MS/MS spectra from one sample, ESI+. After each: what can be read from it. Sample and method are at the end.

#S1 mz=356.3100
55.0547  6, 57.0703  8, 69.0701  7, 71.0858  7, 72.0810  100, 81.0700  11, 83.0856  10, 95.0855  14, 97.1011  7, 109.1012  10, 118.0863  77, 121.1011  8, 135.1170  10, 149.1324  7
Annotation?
Small ions: 118.0863 C5H12NO2+, 95.0855 C7H11+, 72.0810 C4H10N+. Formula: undetermined. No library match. Eluted at 5.7 min.

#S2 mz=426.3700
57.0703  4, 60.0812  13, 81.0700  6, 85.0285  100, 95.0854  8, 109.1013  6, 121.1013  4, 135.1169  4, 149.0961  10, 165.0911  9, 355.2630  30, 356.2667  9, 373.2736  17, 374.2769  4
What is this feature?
Small ions: 95.0854 C7H11+, 85.0285 C4H5O2+, 60.0812 C3H10N+. Often a marker: 85.0285 (the acylcarnitine marker); isomers are possible. Formula: undetermined. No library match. Eluted at 5.4 min.

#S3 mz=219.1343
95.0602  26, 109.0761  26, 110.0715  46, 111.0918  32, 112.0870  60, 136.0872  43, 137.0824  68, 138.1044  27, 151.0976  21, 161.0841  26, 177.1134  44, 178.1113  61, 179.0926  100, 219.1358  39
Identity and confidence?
Assigned ions: 137.0824 C6H9N4+, 112.0870 C5H10N3+, 110.0715 C5H8N3+. Composition C10H15N6+; not identified further. Eluted at 7.6 min.

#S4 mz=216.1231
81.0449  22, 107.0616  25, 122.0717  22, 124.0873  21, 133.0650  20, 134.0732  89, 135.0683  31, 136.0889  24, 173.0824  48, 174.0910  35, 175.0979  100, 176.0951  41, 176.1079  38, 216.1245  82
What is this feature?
Small ions: 81.0449 C4H5N2+. Formula: undetermined. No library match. Eluted at 7.6 min.

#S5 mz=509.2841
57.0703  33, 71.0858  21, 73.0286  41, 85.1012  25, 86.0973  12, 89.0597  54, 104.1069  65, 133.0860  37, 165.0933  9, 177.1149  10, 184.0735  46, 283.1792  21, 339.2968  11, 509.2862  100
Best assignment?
Small ions: 104.1069 C5H14NO+, 89.0597 C4H9O2+, 73.0286 C3H5O2+. Often a marker: 104.1069 (choline), 89.0597 (polyethylene glycol unit); isomers are possible. Formula: undetermined. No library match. Eluted at 5.7 min.

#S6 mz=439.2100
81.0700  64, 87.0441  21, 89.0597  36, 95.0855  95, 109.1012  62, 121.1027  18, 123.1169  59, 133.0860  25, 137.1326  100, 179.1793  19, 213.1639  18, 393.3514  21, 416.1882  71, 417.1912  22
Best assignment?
Small ions: 137.1326 C10H17+, 95.0855 C7H11+, 81.0700 C6H9+. Formula: undetermined. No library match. Eluted at 5.7 min.

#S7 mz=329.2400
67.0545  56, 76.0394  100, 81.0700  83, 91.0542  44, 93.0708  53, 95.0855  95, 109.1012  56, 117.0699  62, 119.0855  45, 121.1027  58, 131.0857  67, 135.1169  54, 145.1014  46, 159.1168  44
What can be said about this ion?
Small ions: 95.0855 C7H11+, 81.0700 C6H9+, 76.0394 C2H6NO2+. Formula: undetermined. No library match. Eluted at 5.4 min.

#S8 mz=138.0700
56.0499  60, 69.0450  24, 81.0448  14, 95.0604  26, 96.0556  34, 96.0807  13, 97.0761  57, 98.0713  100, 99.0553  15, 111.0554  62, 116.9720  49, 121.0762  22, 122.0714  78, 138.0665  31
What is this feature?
Formula: undetermined. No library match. Eluted at 7.0 min.

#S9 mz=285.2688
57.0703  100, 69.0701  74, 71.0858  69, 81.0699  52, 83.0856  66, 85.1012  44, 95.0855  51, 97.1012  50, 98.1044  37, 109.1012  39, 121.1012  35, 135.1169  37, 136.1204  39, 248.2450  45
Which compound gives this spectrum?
Small ions: 71.0858 C5H11+, 69.0701 C5H9+, 57.0703 C4H9+. Formula: undetermined. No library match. Eluted at 5.5 min.

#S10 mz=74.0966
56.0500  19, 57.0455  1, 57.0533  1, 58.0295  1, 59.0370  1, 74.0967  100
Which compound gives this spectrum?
Composition C4H12N+; not identified further. This scan alone may not settle the call. Eluted at 7.8 min.

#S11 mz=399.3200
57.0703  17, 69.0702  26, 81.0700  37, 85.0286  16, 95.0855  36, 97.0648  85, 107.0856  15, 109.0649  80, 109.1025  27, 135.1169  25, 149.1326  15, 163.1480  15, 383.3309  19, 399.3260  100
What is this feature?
Small ions: 109.1025 C8H13+, 95.0855 C7H11+, 81.0700 C6H9+. Formula candidates: C22H43N2O4+ 0.19. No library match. Eluted at 5.8 min.

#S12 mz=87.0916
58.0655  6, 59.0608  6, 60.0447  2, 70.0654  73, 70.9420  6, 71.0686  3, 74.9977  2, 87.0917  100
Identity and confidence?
Neutral losses: NH3 to 70.0654. Fragment formulas: 70.0654 C4H8N+, 59.0608 C2H7N2+, 58.0655 C3H8N+. [M+H]+ of C4H10N2; best candidate, uncertain: Piperazine, C1CNCCN1. Eluted at 5.6 min.
Ranked candidates for C4H10N2 [M+H]+: Piperazine, C1CNCCN1 (0.70); pyrrolidin-3-amine, NC1CCNC1 (0.04); other (0.26)

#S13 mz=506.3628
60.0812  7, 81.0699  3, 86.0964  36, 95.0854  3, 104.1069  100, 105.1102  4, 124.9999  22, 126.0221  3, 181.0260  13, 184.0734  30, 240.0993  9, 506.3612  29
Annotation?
Fragments: 104.1069 C5H14NO+, 86.0964 C5H12N+. Probably LPC O-18:2, C26H52NO6P, as [M+H]+. Eluted at 5.3 min.

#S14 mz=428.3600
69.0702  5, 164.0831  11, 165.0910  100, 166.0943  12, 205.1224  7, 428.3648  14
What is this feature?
Best ion formula, uncertain: C29H47O2+. What was isolated is the M+1 isotope of that ion. Eluted at 6.0 min.

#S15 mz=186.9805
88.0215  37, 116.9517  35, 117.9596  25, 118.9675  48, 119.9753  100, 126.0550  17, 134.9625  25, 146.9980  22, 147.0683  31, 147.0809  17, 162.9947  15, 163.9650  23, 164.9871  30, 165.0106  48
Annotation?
Formula: undetermined. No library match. Eluted at 5.7 min.

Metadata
Organism: Mus musculus
Instrument: Q Exactive
Run details: material: feces; medium: high-fat diet; treatment: intermittent hypoxia and hypercapnia; health: obstructive sleep apnea model; genotype: Ldlr knockout; time: age 13 weeks; method: RPLC positive mode Q Exactive
Study: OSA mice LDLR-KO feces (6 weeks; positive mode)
